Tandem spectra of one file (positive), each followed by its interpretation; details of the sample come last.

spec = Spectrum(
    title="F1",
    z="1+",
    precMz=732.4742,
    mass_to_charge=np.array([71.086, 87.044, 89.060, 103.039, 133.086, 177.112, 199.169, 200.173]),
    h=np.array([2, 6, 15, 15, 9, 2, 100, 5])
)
[M+NH4]+ of C34H66O15; best candidate, uncertain: CCCCCCCCCC(=O)OCCOCCOCCOCCOCCOCCOCCOCCOCCOCCOCCOCC(=O)O. Likely class: Carboxylic acids and derivatives. Retention time: 358 s.
Ranked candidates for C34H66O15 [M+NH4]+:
- CCCCCCCCCC(=O)OCCOCCOCCOCCOCCOCCOCCOCCOCCOCCOCCOCC(=O)O (0.56)
- CCCCCCCCCC(=O)OCCOC(=O)COCCOCCOCCOCCOCCOCCOCCOCCOCCOCCO (in silico) (0.05)
- none of these (0.39)
Assigned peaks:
- 199.169: C12H23O2+
- 103.039: C4H7O3+
- 89.060: C4H9O2+
- 87.044: C4H7O2+

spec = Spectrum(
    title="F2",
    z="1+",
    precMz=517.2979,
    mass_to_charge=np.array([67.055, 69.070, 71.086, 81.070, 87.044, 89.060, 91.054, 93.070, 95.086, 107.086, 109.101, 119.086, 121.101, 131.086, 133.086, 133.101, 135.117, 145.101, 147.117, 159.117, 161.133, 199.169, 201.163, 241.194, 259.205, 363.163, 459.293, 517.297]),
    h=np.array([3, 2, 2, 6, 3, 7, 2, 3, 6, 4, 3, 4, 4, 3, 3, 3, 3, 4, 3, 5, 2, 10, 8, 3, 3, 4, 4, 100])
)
Ion formula probably C24H46NaO10+. Retention time: 359 s.
Ranked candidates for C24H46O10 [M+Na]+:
- CCCCCCCCCC(=O)OCCOCCOCCOCCOCCOCCOCC(=O)O (0.43)
- none of these (0.57)
Assigned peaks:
- 517.297: precursor
- 259.205: C18H27O+
- 241.194: C18H25+
- 201.163: C15H21+
- 199.169: C12H23O2+
- 161.133: C12H17+
- 159.117: C12H15+
- 147.117: C11H15+
- 145.101: C11H13+
- 135.117: C10H15+
- 131.086: C10H11+
- 121.101: C9H13+
- 119.086: C9H11+
- 109.101: C8H13+
- 107.086: C8H11+
- 95.086: C7H11+
- 93.070: C7H9+
- 91.054: C7H7+
- 89.060: C4H9O2+
- 87.044: C4H7O2+
- 81.070: C6H9+
- 71.086: C5H11+
- 69.070: C5H9+
- 67.055: C5H7+

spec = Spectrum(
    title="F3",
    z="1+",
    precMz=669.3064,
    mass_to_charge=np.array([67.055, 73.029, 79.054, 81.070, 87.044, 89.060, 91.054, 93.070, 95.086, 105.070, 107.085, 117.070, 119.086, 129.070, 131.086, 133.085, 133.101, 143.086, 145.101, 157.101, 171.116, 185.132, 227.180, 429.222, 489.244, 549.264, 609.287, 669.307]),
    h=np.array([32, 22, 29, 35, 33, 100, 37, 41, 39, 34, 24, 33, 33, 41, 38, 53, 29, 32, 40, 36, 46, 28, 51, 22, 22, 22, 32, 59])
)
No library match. Tentative formulas, best first: C28H49N2O16+, score 0.21; C40H45O9+, score 0.15. Precursor loses C2H4O2 to 609.287, C6H12O6 to 489.244. Low-mass fragments fit 171.116 C13H15+, 157.101 C12H13+, 145.101 C11H13+, 143.086 C11H11+, 131.086 C10H11+, 129.070 C10H9+, 119.086 C9H11+, 117.070 C9H9+, 107.085 C8H11+, 105.070 C8H9+, 95.086 C7H11+, 93.070 C7H9+, 91.054 C7H7+, 89.060 C4H9O2+, 87.044 C4H7O2+, 81.070 C6H9+, 79.054 C6H7+, 73.029 C3H5O2+, 67.055 C5H7+. Retention time: 359 s.

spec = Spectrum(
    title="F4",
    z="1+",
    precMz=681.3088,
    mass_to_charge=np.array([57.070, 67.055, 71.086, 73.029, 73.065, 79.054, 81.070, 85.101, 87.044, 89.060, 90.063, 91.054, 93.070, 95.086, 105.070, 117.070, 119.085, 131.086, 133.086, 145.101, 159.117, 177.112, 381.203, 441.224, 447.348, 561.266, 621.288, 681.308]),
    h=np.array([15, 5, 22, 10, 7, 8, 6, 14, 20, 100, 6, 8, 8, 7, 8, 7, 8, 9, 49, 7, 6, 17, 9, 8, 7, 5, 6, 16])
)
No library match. Tentative formulas, best first: C32H50NaO14+, score 0.21. Low-mass fragments fit 159.117 C12H15+, 145.101 C11H13+, 131.086 C10H11+, 119.085 C9H11+, 117.070 C9H9+, 105.070 C8H9+, 95.086 C7H11+, 93.070 C7H9+, 91.054 C7H7+, 89.060 C4H9O2+, 87.044 C4H7O2+, 85.101 C6H13+, 81.070 C6H9+, 79.054 C6H7+, 73.065 C4H9O+, 73.029 C3H5O2+, 71.086 C5H11+, 67.055 C5H7+, 57.070 C4H9+. Retention time: 360 s.

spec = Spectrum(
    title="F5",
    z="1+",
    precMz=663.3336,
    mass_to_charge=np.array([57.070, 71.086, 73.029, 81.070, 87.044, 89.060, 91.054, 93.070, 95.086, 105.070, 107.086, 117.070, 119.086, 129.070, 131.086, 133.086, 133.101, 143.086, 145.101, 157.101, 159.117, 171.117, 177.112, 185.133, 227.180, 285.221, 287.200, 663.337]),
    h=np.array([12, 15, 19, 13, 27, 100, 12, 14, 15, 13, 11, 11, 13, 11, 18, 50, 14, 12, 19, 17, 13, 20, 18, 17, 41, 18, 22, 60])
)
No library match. Tentative formulas, best first: C30H51N2O14+, score 0.16; C35H51O12+, score 0.09. Low-mass fragments fit 171.117 C13H15+, 159.117 C12H15+, 157.101 C12H13+, 145.101 C11H13+, 143.086 C11H11+, 131.086 C10H11+, 129.070 C10H9+, 119.086 C9H11+, 117.070 C9H9+, 107.086 C8H11+, 105.070 C8H9+, 95.086 C7H11+, 93.070 C7H9+, 91.054 C7H7+, 89.060 C4H9O2+, 87.044 C4H7O2+, 81.070 C6H9+, 73.029 C3H5O2+, 71.086 C5H11+, 57.070 C4H9+. Retention time: 360 s.

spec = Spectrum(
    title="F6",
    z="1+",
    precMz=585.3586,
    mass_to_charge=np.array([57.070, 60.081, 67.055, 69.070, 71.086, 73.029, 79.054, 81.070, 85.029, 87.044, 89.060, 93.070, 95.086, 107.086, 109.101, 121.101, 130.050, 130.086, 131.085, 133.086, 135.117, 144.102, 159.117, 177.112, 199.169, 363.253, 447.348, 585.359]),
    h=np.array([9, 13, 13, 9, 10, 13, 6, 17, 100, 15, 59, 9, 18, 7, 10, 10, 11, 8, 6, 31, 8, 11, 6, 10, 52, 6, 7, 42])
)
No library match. Tentative formulas, best first: C26H53N2O12+, score 0.09. Low-mass fragments fit 159.117 C12H15+, 135.117 C10H15+, 131.085 C10H11+, 130.086 C6H12NO2+, 130.050 C5H8NO3+, 121.101 C9H13+, 109.101 C8H13+, 107.086 C8H11+, 95.086 C7H11+, 93.070 C7H9+, 89.060 C4H9O2+, 87.044 C4H7O2+, 85.029 C4H5O2+, 81.070 C6H9+, 79.054 C6H7+, 73.029 C3H5O2+, 71.086 C5H11+, 69.070 C5H9+, 67.055 C5H7+, 60.081 C3H10N+, 57.070 C4H9+. Retention time: 361 s.

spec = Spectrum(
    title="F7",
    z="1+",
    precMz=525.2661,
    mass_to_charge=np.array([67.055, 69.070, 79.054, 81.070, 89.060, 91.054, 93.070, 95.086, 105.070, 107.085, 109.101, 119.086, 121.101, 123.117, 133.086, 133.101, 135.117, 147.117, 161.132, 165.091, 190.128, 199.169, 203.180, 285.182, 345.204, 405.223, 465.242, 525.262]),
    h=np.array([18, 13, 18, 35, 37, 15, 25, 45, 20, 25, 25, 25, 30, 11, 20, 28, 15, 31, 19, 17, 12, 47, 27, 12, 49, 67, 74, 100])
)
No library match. Tentative formulas, best first: C22H41N2O12+, score 0.21. Precursor loses C6H12O6 to 345.204. Low-mass fragments fit 161.132 C12H17+, 147.117 C11H15+, 135.117 C10H15+, 123.117 C9H15+, 121.101 C9H13+, 119.086 C9H11+, 109.101 C8H13+, 107.085 C8H11+, 105.070 C8H9+, 95.086 C7H11+, 93.070 C7H9+, 91.054 C7H7+, 89.060 C4H9O2+, 81.070 C6H9+, 79.054 C6H7+, 69.070 C5H9+, 67.055 C5H7+. Retention time: 361 s.

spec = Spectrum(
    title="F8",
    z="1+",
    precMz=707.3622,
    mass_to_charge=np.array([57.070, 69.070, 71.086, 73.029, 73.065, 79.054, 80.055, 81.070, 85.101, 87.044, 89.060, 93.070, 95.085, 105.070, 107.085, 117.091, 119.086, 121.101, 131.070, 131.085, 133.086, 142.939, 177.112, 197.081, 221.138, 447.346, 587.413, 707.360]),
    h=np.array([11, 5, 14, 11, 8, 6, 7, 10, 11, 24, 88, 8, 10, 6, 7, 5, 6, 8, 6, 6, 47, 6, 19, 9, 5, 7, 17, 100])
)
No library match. Tentative formulas, best first: C37H55O13+, score 0.48. Low-mass fragments fit 131.085 C10H11+, 121.101 C9H13+, 119.086 C9H11+, 107.085 C8H11+, 105.070 C8H9+, 95.085 C7H11+, 93.070 C7H9+, 89.060 C4H9O2+, 87.044 C4H7O2+, 85.101 C6H13+, 81.070 C6H9+, 79.054 C6H7+, 73.065 C4H9O+, 73.029 C3H5O2+, 71.086 C5H11+, 69.070 C5H9+, 57.070 C4H9+. Retention time: 362 s.

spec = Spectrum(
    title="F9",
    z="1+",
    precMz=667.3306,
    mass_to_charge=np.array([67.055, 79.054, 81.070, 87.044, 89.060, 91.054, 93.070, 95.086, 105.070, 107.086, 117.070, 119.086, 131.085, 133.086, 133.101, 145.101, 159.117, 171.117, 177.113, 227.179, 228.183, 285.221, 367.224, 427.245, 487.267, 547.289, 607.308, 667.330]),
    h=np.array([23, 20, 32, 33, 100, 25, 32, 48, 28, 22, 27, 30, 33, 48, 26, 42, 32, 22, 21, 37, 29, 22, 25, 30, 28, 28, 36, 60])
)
Ion C32H52NaO13+, likely [M+Na]+ of C32H52O13; structure open. This ion alone may not settle the call. Retention time: 362 s.
Assigned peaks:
- 667.330: precursor
- 607.308: C30H48NaO11+
- 487.267: C26H40NaO7+
- 427.245: C24H36NaO5+
- 367.224: C22H32NaO3+
- 285.221: C20H29O+
- 227.179: C17H23+
- 177.113: C8H17O4+
- 171.117: C13H15+
- 159.117: C12H15+
- 145.101: C11H13+
- 131.085: C10H11+
- 119.086: C9H11+
- 117.070: C9H9+
- 107.086: C8H11+
- 105.070: C8H9+
- 95.086: C7H11+
- 93.070: C7H9+
- 91.054: C7H7+
- 89.060: C4H9O2+
- 87.044: C4H7O2+
- 81.070: C6H9+
- 79.054: C6H7+
- 67.055: C5H7+

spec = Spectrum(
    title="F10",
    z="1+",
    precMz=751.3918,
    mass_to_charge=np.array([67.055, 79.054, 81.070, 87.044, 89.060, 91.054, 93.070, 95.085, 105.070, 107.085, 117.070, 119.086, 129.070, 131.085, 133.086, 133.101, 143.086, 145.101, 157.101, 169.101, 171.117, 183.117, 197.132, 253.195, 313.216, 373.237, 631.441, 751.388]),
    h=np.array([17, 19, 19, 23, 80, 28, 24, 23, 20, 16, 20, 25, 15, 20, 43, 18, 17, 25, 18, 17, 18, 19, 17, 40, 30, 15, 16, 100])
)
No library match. Tentative formulas, best first: C39H59O14+, score 0.15. Low-mass fragments fit 171.117 C13H15+, 169.101 C13H13+, 157.101 C12H13+, 145.101 C11H13+, 143.086 C11H11+, 131.085 C10H11+, 129.070 C10H9+, 119.086 C9H11+, 117.070 C9H9+, 107.085 C8H11+, 105.070 C8H9+, 95.085 C7H11+, 93.070 C7H9+, 91.054 C7H7+, 89.060 C4H9O2+, 87.044 C4H7O2+, 81.070 C6H9+, 79.054 C6H7+, 67.055 C5H7+. Retention time: 362 s.

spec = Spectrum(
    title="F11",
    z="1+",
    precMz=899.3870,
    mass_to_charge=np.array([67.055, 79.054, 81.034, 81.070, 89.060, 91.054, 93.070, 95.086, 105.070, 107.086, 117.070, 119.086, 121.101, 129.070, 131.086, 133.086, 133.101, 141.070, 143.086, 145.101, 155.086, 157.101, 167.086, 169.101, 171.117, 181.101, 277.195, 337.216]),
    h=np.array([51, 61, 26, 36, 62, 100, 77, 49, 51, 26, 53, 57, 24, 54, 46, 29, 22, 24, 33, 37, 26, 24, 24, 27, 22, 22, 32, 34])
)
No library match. No confident formula. Low-mass fragments fit 171.117 C13H15+, 169.101 C13H13+, 157.101 C12H13+, 155.086 C12H11+, 145.101 C11H13+, 143.086 C11H11+, 141.070 C11H9+, 131.086 C10H11+, 129.070 C10H9+, 121.101 C9H13+, 119.086 C9H11+, 117.070 C9H9+, 107.086 C8H11+, 105.070 C8H9+, 95.086 C7H11+, 93.070 C7H9+, 91.054 C7H7+, 89.060 C4H9O2+, 81.070 C6H9+, 81.034 C5H5O+, 79.054 C6H7+, 67.055 C5H7+. Retention time: 363 s.

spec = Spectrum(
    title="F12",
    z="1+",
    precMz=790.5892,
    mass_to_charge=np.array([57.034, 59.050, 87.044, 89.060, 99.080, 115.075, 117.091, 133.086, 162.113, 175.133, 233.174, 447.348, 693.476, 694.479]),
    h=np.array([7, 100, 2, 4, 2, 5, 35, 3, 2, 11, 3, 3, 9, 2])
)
Likely CC(O)COC(C)COC(C)COC(C)COC(C)COC(C)COC(C)COC(C)COC(C)COC(C)COC(C)COC(C)COC(C)CO (C39H80O14, [M+NH4]+). Likely class: Organooxygen compounds. Retention time: 363 s.
Ranked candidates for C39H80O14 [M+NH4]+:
- CC(O)COC(C)COC(C)COC(C)COC(C)COC(C)COC(C)COC(C)COC(C)COC(C)COC(C)COC(C)COC(C)CO (0.77)
- none of these (0.23)
Assigned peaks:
- 175.133: C9H19O3+
- 117.091: C6H13O2+
- 115.075: C6H11O2+
- 89.060: C4H9O2+ (*COC(C)CO)
- 59.050: C3H7O+
- 57.034: C3H5O+

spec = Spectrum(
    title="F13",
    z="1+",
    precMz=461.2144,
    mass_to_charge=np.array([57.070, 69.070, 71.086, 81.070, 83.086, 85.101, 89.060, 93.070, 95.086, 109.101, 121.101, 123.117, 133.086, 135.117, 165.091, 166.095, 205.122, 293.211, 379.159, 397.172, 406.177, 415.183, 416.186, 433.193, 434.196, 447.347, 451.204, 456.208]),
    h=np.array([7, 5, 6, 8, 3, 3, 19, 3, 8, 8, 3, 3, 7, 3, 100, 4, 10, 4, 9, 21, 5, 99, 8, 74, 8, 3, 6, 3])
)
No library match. No confident formula. Low-mass fragments fit 109.101 C8H13+, 95.086 C7H11+, 89.060 C4H9O2+, 81.070 C6H9+, 71.086 C5H11+, 57.070 C4H9+. Retention time: 363 s.

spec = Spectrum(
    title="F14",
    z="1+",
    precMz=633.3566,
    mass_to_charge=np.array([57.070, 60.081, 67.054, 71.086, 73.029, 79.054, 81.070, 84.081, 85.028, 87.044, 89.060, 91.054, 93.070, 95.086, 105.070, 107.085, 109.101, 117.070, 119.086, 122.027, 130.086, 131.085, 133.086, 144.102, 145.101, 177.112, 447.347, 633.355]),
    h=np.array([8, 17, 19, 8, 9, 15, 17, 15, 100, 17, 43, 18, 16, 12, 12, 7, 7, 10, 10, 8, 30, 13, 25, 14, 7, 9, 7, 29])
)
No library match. Tentative formulas, best first: C34H53N2O7S+, score 0.10. Low-mass fragments fit 145.101 C11H13+, 131.085 C10H11+, 119.086 C9H11+, 117.070 C9H9+, 109.101 C8H13+, 107.085 C8H11+, 105.070 C8H9+, 95.086 C7H11+, 93.070 C7H9+, 91.054 C7H7+, 89.060 C4H9O2+, 87.044 C4H7O2+, 85.028 C4H5O2+, 84.081 C5H10N+, 81.070 C6H9+, 79.054 C6H7+, 73.029 C3H5O2+, 71.086 C5H11+, 67.054 C5H7+, 60.081 C3H10N+, 57.070 C4H9+. Retention time: 364 s.

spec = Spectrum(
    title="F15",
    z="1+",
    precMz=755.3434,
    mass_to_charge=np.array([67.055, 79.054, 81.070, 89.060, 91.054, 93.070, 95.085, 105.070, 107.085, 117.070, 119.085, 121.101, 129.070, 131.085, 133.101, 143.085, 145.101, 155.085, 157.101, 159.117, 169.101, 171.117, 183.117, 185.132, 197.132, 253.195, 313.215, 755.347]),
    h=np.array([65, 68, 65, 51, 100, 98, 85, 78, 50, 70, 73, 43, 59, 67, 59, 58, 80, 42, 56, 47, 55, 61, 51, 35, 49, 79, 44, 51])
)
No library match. Tentative formulas, best first: C32H55N2O18+, score 0.81; C44H51O11+, score 0.12. If C32H55N2O18+: fragment formulas: 313.215 C21H29O2+, 253.195 C19H25+, 197.132 C15H17+, 185.132 C14H17+, 183.117 C14H15+, 171.117 C13H15+, 169.101 C13H13+, 159.117 C12H15+, 157.101 C12H13+, 155.085 C12H11+, 145.101 C11H13+, 143.085 C11H11+, 131.085 C10H11+, 129.070 C10H9+, 121.101 C9H13+, 119.085 C9H11+, 117.070 C9H9+, 107.085 C8H11+, 105.070 C8H9+, 95.085 C7H11+, 93.070 C7H9+, 91.054 C7H7+, 89.060 C4H9O2+, 81.070 C6H9+, 79.054 C6H7+, 67.055 C5H7+. Retention time: 365 s.

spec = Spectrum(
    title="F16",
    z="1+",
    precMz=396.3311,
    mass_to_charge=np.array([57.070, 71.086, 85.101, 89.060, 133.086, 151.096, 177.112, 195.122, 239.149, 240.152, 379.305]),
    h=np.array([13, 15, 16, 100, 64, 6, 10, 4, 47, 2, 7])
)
Tentatively 2-[2-[2-[2-(2-decoxyethoxy)ethoxy]ethoxy]ethoxy]ethanol, CCCCCCCCCCOCCOCCOCCOCCOCCO or a related isomer (C20H42O6, [M+NH4]+). Likely class: Organooxygen compounds. Retention time: 369 s.
Ranked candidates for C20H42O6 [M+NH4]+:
- 2-[2-[2-[2-(2-decoxyethoxy)ethoxy]ethoxy]ethoxy]ethanol, CCCCCCCCCCOCCOCCOCCOCCOCCO (0.52)
- CCCCC(C)CCCCOCCOCCOCCOCCOCCO (0.06)
- CCCCCCC(C)CCOCCOCCOCCOCCOCCO (0.05)
- CC(C)CCCCCCCOCCOCCOCCOCCOCCO (0.04)
- CCCCCC(C)CCCOCCOCCOCCOCCOCCO (0.04)
- none of these (0.29)
Assigned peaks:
- 379.305: C20H43O6+
- 239.149: C10H23O6+
- 195.122: C8H19O5+
- 177.112: C8H17O4+
- 151.096: C6H15O4+
- 89.060: C4H9O2+
- 85.101: C6H13+
- 71.086: C5H11+
- 57.070: C4H9+

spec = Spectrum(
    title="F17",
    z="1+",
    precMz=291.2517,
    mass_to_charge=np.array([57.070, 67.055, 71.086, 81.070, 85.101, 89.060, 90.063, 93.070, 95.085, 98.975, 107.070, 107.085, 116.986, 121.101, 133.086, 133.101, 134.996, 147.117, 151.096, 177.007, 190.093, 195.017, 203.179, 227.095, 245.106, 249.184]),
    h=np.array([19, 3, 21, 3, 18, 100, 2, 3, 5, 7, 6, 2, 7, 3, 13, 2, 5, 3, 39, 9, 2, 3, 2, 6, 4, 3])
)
Tentatively 2-[2-(2-decoxyethoxy)ethoxy]ethanol, CCCCCCCCCCOCCOCCOCCO or a related isomer (C16H34O4, [M+H]+). Likely class: Organooxygen compounds. Retention time: 369 s.
Ranked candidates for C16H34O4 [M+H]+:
- 2-[2-(2-decoxyethoxy)ethoxy]ethanol, CCCCCCCCCCOCCOCCOCCO (0.70)
- 2-[2-(2-decan-2-yloxyethoxy)ethoxy]ethanol, CCCCCCCCC(C)OCCOCCOCCO (0.07)
- none of these (0.23)
Assigned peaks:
- 151.096: C6H15O4+
- 107.070: C4H11O3+
- 95.085: C7H11+
- 85.101: C6H13+
- 71.086: C5H11+
- 57.070: C4H9+

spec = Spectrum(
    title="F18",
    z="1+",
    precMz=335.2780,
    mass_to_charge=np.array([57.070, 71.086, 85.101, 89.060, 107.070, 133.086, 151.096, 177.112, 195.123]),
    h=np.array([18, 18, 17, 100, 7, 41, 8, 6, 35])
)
Tentatively 2-[2-[2-(2-decoxyethoxy)ethoxy]ethoxy]ethanol, CCCCCCCCCCOCCOCCOCCOCCO or a related isomer (C18H38O5, [M+H]+). Retention time: 369 s.
Ranked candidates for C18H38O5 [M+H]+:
- 2-[2-[2-(2-decoxyethoxy)ethoxy]ethoxy]ethanol, CCCCCCCCCCOCCOCCOCCOCCO (0.70)
- none of these (0.30)
Assigned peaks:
- 195.123: C8H19O5+
- 151.096: C6H15O4+
- 107.070: C4H11O3+
- 85.101: C6H13+
- 71.086: C5H11+
- 57.070: C4H9+

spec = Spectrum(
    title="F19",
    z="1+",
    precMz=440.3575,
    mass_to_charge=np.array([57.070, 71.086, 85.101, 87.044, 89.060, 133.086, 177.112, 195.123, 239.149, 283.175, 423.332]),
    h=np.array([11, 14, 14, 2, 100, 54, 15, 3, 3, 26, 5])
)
Tentatively CCCCCCCCCCOCCOCCOCCOCCOCCOCCO or a related isomer (C22H46O7, [M+NH4]+). Likely class: Organooxygen compounds. Retention time: 369 s.
Ranked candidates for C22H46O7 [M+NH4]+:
- CCCCCCCCCCOCCOCCOCCOCCOCCOCCO (0.63)
- CC(C)CCCCCCCOCCOCCOCCOCCOCCOCCO (0.06)
- none of these (0.31)
Assigned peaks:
- 423.332: C22H47O7+
- 283.175: C12H27O7+
- 177.112: C8H17O4+
- 89.060: C4H9O2+
- 85.101: C6H13+
- 71.086: C5H11+
- 57.070: C4H9+

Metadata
Organism: Homo sapiens
Mass spectrometer: Q Exactive
Study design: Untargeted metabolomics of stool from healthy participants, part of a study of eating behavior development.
Sample metadata: clinical group: healthy; method: C18 RP-UHPLC, Q Exactive, positive mode; extract: ethanol-water (9:1); material: stool
Dataset: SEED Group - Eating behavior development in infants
